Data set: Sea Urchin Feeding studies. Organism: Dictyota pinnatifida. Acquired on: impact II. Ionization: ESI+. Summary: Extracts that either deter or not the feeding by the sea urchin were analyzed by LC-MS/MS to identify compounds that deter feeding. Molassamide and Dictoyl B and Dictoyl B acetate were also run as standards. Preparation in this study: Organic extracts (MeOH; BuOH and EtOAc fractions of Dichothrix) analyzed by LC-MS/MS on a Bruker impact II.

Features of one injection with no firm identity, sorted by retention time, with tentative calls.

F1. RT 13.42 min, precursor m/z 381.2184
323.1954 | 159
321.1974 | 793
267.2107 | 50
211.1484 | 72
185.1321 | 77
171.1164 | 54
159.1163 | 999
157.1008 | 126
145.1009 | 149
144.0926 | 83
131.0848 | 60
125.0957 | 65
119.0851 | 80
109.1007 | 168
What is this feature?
Precursor loses C2H4O2 to 321.1974. Low-mass fragments fit 125.0957 C8H13O+, 119.0851 C9H11+, 109.1007 C8H13+. Candidate ion formulas, none certain: C21H34O4P+, score 0.31. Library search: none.

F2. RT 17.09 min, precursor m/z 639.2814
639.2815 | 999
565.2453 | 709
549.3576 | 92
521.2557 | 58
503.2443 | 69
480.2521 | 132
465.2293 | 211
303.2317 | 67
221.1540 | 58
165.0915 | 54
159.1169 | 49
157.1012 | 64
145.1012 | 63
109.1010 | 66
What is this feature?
Low-mass fragments fit 109.1010 C8H13+. No confident formula. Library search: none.

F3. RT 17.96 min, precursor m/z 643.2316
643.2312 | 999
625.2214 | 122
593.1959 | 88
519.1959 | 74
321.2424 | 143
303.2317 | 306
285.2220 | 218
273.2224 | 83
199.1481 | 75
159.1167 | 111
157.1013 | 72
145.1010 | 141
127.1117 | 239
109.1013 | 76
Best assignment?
Precursor loses H2O to 625.2214. Candidate ion formulas, none certain: C40H35O8+, score 0.78. The first would be C40H34O8 as [M+H]+. If C40H35O8+: peaks explained: 625.2214 C40H33O7+, 593.1959 C39H29O6+, 519.1959 C37H27O3+, 109.1013 C8H13+. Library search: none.

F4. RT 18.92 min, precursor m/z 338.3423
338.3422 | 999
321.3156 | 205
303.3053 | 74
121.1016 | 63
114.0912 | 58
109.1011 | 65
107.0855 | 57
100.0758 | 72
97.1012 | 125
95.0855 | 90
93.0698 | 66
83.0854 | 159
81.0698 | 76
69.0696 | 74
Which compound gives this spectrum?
C22H44NO+; most likely C22H43NO as [M+H]+. No structure assigned. Likely class: Fatty Acyls. Estimated probability 0.95.
Peak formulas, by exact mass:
- m/z 69.0696 C5H9+
- m/z 81.0698 C6H9+
- m/z 83.0854 C6H11+
- m/z 93.0698 C7H9+
- m/z 95.0855 C7H11+
- m/z 97.1012 C7H13+
- m/z 100.0758 C5H10NO+
- m/z 107.0855 C8H11+
- m/z 109.1011 C8H13+
- m/z 114.0912 C6H12NO+
- m/z 303.3053 C22H39+
- m/z 321.3156 C22H41O+
- m/z 338.3422 precursor
